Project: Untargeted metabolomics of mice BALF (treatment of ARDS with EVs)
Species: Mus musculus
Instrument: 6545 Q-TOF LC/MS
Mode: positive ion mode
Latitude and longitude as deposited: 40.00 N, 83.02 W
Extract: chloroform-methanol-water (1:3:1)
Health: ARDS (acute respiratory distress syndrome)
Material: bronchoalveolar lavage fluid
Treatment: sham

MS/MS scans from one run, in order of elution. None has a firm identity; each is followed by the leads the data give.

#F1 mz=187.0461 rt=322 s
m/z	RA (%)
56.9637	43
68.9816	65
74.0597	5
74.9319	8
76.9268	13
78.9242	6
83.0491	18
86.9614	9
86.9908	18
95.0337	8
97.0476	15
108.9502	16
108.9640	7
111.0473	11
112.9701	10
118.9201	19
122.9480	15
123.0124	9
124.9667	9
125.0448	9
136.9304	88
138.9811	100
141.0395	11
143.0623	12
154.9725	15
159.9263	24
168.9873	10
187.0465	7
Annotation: Neutral losses: CH2O2 to 141.0395.

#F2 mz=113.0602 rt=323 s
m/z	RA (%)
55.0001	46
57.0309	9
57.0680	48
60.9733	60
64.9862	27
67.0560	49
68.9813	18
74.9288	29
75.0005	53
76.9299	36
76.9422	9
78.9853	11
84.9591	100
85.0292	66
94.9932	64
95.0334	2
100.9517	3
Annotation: Ion C6H9O2+, likely [M+H]+ of C6H8O2; structure open. Much of the strong signal is not assigned to this ion.

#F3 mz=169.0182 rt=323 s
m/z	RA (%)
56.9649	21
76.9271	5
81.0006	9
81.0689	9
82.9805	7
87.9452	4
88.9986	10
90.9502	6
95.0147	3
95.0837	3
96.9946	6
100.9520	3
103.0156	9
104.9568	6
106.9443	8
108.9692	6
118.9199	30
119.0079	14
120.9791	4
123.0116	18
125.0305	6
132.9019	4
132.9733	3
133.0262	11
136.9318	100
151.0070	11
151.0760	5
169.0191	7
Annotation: Probably not a sample metabolite as such: calcium adduct ion, CaC3H12NO2Cl+. Estimated probability 0.57.

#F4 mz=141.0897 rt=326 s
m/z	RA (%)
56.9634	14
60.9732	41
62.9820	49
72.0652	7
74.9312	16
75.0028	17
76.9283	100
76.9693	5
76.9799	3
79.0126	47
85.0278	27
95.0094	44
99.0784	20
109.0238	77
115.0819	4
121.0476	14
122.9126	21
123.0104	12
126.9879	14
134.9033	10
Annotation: Neutral losses: C2H2O to 99.0784, C4H8 to 85.0278.

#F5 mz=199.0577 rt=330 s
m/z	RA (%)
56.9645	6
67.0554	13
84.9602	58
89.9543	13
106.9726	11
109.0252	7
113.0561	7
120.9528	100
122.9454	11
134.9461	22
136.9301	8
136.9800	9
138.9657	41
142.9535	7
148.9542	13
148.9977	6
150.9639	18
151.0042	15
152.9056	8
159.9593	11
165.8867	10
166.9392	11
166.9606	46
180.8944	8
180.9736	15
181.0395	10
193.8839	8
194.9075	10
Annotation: Unassigned.

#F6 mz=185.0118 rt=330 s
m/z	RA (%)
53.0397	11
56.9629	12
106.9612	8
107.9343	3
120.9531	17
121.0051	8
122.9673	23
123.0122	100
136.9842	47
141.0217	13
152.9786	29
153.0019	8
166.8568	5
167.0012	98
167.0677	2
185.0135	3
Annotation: Neutral losses: H2O to 167.0012, CO2 to 141.0217.

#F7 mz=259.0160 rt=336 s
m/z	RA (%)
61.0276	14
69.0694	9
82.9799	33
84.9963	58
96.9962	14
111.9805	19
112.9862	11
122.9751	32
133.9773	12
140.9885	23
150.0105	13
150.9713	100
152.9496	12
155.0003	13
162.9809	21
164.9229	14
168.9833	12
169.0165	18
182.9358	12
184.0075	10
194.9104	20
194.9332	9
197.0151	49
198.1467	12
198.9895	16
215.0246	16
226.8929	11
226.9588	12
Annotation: Neutral losses: CO2 to 215.0246.

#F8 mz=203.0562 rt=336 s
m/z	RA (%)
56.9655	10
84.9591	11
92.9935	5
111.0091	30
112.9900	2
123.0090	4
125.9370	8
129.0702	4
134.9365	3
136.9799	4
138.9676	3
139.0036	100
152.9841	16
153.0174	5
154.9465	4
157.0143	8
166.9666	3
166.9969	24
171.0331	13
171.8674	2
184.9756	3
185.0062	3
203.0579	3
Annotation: Ion C8H11O6+, likely [M+H]+ of C8H10O6; structure open. Likely class: Carboxylic acids and derivatives. Estimated probability 0.84.
Peak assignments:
- 203.0579 precursor
- 157.0143 C6H5O5+ (loss of C2H6O)
- 111.0091 C5H3O3+ (loss of C3H8O3)

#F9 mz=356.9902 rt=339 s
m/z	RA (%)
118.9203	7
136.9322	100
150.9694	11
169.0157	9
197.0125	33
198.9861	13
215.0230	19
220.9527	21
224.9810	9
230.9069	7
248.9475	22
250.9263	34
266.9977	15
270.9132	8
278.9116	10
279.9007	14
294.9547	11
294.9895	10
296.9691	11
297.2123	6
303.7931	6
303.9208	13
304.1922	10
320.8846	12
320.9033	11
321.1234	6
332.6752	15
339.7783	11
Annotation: Neutral losses: C2H4O2 to 296.9691. Candidate ion formulas, none certain: C11H12NaO8P2+, score 0.26.

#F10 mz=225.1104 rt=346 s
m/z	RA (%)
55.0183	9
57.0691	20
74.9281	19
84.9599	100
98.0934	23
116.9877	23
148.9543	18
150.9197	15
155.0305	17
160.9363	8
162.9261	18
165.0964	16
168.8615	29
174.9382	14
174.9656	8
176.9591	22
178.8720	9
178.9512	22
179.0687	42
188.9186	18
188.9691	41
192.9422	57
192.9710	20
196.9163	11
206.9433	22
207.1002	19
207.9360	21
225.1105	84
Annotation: Tentative composition C10H18NaO4+. This spectrum alone may not be enough to confirm it. Much of the strong signal is not assigned to this ion.

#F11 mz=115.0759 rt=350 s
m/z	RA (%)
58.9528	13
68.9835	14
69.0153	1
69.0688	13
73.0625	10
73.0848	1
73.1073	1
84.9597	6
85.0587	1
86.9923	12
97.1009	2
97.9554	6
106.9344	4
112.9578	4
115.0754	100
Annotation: Ion C6H11O2+, likely [M+H]+ of C6H10O2; structure open.

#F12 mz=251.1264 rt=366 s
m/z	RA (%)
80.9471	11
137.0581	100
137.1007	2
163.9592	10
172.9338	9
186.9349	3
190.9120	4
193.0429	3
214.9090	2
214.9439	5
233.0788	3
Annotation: Tentative composition C12H20NaO4+. Estimated probability 0.70.
Peak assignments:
- 137.0581 C6H10NaO2+ (loss of C6H10O2)

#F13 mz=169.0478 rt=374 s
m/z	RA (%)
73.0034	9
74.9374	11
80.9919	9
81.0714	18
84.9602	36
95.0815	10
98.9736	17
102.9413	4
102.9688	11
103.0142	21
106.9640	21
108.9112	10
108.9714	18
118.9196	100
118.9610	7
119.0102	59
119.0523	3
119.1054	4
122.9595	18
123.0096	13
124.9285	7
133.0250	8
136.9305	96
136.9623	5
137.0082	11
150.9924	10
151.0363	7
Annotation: Tentative composition C6H10NaO4+. Much of the strong signal is not assigned to this ion.

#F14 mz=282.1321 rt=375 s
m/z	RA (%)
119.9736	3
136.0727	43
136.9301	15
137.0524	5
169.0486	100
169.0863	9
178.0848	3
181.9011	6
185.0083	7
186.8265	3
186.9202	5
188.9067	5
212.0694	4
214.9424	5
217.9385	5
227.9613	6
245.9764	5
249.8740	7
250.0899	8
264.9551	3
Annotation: Tentative composition C12H21NNaO5+. Estimated probability 0.59.
Peak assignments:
- 169.0863 C9H13O3+ (loss of C3H8NNaO2)
- 169.0486 C6H10NaO4+ (loss of C6H11NO)
- 136.0727 C6H11NNaO+ (loss of C6H10O4)

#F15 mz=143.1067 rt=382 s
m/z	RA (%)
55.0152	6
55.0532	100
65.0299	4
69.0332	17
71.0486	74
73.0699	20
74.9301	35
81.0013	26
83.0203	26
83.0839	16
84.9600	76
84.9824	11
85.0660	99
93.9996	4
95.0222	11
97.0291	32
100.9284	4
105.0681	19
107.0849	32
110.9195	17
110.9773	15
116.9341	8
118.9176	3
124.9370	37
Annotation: Tentative composition C8H15O2+. Much of the strong signal is not assigned to this ion.

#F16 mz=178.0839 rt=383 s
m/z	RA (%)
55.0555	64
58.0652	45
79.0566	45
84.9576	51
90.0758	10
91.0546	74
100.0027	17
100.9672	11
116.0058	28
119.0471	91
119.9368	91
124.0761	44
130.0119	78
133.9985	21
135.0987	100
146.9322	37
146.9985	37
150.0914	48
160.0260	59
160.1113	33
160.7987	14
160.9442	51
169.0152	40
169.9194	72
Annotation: Unknown.

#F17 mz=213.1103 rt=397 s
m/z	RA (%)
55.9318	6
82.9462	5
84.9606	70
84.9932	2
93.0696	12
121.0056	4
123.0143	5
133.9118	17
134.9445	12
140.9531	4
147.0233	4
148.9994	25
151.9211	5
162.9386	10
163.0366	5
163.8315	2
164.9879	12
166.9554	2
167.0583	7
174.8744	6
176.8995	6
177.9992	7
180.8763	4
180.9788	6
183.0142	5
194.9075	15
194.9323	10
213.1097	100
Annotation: Tentative composition C9H18NaO4+. This spectrum alone may not be enough to confirm it. Much of the strong signal is not assigned to this ion.

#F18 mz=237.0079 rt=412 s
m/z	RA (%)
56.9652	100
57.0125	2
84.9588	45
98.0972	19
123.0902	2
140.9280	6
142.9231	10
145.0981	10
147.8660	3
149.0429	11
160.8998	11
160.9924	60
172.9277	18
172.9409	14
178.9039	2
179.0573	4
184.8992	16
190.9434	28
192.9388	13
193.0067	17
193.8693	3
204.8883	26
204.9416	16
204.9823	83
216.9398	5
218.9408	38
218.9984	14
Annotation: Neutral losses: CH4O to 204.9823.

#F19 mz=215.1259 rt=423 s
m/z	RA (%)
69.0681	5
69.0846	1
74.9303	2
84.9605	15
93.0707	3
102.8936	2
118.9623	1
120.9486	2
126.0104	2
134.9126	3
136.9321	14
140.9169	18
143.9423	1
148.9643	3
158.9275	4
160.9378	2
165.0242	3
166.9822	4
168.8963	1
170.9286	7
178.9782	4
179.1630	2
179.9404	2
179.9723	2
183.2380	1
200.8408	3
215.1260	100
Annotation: Neutral losses: C6H10O4 to 69.0681.
